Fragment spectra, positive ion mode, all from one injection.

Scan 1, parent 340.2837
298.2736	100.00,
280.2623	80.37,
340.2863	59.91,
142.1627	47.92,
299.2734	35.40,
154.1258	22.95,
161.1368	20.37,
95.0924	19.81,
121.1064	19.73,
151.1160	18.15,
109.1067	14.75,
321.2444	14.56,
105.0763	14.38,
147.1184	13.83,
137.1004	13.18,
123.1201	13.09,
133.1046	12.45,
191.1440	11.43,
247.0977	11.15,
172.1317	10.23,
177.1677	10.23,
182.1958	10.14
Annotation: Composition C20H38NO3+; not identified further. Some main peaks are unassigned, so the spectrum may be mixed. RT 6.8 min.

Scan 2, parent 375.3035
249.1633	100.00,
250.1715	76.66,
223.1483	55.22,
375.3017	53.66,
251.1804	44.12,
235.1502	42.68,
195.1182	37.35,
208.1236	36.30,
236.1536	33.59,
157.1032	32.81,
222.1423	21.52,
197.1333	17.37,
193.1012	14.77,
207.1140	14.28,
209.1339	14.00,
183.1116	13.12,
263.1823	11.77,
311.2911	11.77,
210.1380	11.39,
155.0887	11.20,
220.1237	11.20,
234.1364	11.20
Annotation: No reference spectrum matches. Tentative formulas, best first: C20H43N2O2S+ (score 0.31, explains 63%). Losses from the precursor: CH2O2 + H2O to 311.2911. RT 7.5 min.

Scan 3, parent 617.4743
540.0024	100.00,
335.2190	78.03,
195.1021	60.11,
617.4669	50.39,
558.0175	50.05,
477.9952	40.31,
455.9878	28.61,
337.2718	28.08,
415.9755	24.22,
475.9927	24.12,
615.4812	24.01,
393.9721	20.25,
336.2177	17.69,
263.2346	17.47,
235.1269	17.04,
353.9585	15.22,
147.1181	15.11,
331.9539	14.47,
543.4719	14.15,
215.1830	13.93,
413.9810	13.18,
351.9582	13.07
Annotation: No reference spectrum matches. No confident formula. Small ions: 147.1181 C11H15+. RT 8.8 min.

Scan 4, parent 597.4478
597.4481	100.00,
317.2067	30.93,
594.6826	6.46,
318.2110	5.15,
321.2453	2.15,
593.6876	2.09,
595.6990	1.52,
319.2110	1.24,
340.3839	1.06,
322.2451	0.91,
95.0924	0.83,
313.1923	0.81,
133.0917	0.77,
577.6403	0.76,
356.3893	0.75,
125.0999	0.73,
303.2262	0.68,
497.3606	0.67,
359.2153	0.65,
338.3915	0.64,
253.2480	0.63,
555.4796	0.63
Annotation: Best ion formula, uncertain: C36H62NaO5+. RT 9.1 min.

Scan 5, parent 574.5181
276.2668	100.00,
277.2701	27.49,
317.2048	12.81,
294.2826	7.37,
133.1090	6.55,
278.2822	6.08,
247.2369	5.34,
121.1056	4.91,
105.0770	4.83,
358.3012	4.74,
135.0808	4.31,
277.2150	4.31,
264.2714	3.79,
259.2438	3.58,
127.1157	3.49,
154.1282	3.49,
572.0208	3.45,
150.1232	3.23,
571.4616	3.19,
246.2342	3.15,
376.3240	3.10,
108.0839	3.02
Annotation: Best ion formula, uncertain: C37H68NO3+. RT 9.4 min.

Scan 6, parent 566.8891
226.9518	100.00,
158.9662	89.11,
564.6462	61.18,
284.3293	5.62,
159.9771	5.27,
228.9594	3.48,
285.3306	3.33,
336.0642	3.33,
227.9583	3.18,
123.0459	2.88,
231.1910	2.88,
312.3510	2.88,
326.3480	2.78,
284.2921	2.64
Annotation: Probably not a sample metabolite as such: salt cluster ion, C8O8F12Na5+. RT 12.2 min.

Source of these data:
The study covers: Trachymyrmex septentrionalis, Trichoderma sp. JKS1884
Mass spectrometer: maXis
Treatment: PBS control
Time: day 2
Material: fungus garden
Extract: dichloromethane:methanol 2:1
Title: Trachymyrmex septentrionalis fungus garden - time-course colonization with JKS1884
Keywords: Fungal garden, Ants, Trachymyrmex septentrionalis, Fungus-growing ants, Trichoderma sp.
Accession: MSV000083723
